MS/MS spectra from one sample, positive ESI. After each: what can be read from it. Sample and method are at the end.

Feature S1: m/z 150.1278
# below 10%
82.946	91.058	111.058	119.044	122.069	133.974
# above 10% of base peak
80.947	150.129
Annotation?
Ion formula probably C10H16N+. Eluted at 815 s.

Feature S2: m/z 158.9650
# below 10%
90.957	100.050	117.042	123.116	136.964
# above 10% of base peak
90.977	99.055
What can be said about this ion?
Probably not a sample metabolite as such: salt cluster ion, C2H2O4Na3+. This scan alone may not settle the call. Estimated probability 0.84. Eluted at 811 s.

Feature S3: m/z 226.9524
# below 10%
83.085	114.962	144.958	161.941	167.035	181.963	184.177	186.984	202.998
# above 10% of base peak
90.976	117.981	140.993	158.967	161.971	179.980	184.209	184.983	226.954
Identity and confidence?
Likely inorganic or metal-containing ion. Estimated probability 0.80. Eluted at 846 s.

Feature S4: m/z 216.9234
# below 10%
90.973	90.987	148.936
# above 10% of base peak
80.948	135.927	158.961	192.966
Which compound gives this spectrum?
Probably not a sample metabolite as such: salt cluster ion, C2H2O4ClNa4+. Estimated probability 0.97. Eluted at 789 s.

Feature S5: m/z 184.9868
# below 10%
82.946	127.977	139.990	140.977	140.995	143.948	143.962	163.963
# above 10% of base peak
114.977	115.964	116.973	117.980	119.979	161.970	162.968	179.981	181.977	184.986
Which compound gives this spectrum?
Likely inorganic or metal-containing ion. Estimated probability 0.80. Eluted at 788 s.

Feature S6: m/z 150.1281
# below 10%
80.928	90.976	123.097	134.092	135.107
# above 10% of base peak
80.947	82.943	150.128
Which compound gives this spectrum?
Ion formula probably C10H16N+. This scan alone may not settle the call. Eluted at 850 s.

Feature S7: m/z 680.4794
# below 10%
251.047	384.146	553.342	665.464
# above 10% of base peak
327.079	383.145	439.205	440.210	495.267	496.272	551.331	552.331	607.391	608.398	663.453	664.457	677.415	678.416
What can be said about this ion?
[M+NH4]+ of C42H63O4P; probably Tris(2,4-di-tert-butylphenyl)phosphate, CC(C)(C)c1ccc(OP(=O)(Oc2ccc(C(C)(C)C)cc2C(C)(C)C)Oc2ccc(C(C)(C)C)cc2C(C)(C)C)c(C(C)(C)C)c1 or a near isomer. Estimated probability 0.84. Eluted at 777 s.
Structure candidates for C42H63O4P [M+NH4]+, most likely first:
- Tris(2,4-di-tert-butylphenyl)phosphate, CC(C)(C)c1ccc(OP(=O)(Oc2ccc(C(C)(C)C)cc2C(C)(C)C)Oc2ccc(C(C)(C)C)cc2C(C)(C)C)c(C(C)(C)C)c1, p=0.39
- not listed, p=0.61
Annotated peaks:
- 663.453 C42H64O4P+ loss of NH3
- 608.398 C38H57O4P+•
- 607.391 C38H56O4P+ loss of C4H11N
- 553.342 C34H50O4P+
- 551.331 C34H48O4P+
- 495.267 C30H40O4P+
- 439.205 C26H32O4P+
- 251.047 C12H12O4P+

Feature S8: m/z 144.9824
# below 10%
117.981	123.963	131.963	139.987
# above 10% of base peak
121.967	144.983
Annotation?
Likely inorganic or metal-containing ion. Estimated probability 0.80. Eluted at 798 s.

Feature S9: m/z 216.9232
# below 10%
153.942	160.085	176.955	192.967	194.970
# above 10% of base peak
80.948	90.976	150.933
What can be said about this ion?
Probably not a sample metabolite as such: salt cluster ion, C2H2O4ClNa4+. Estimated probability 0.97. Eluted at 824 s.

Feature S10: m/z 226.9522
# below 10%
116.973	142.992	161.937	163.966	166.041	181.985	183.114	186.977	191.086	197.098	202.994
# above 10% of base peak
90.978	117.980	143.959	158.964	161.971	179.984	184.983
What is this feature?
Likely inorganic or metal-containing ion. This scan alone may not settle the call. Estimated probability 0.78. Eluted at 814 s.

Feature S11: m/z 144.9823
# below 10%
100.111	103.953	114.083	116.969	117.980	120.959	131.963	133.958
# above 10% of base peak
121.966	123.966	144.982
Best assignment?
Likely inorganic or metal-containing ion. Estimated probability 0.80. Eluted at 833 s.

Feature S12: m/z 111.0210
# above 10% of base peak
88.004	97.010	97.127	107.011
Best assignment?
Ion formula probably C2H8O3P+. Eluted at 827 s.

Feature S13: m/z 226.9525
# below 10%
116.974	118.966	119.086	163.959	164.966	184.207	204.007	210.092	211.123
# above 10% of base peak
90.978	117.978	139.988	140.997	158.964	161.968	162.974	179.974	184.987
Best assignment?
Likely inorganic or metal-containing ion. Estimated probability 0.80. Eluted at 781 s.

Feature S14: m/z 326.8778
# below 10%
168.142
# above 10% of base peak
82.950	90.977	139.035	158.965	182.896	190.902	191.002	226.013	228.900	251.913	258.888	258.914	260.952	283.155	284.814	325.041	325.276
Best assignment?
Likely inorganic or metal-containing ion. This scan alone may not settle the call. Estimated probability 0.52. Eluted at 851 s.

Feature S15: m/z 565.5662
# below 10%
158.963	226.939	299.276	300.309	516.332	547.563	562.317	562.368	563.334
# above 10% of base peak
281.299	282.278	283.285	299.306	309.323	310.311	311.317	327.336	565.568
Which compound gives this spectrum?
[M+H]+ of C36H72N2O2; probably N-[2-(hexadecanoylamino)ethyl]octadecanamide, CCCCCCCCCCCCCCCCCC(=O)NCCNC(=O)CCCCCCCCCCCCCCC or a near isomer. Likely class: Fatty Acyls. This scan alone may not settle the call. Estimated probability 0.74. Eluted at 842 s.
Structure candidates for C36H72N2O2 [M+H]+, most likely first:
- N-[2-(hexadecanoylamino)ethyl]octadecanamide, CCCCCCCCCCCCCCCCCC(=O)NCCNC(=O)CCCCCCCCCCCCCCC, p=0.74
- not listed, p=0.26
Annotated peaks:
- 565.568 C36H73N2O2+ (precursor)
- 327.336 C20H43N2O+
- 310.311 C20H40NO+
- 299.306 C18H39N2O+
- 299.276 C22H35+
- 282.278 C18H36NO+

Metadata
Sample origin: Mus musculus
Instrument: maXis
Preparation in this study: Tissue and biofluid extracts analysed by LC-MS/MS on a Bruker maXis qTOF; dilution series and pooled mixes included as quality controls.
Treatment: saline, Streptococcus
Material: serum
Data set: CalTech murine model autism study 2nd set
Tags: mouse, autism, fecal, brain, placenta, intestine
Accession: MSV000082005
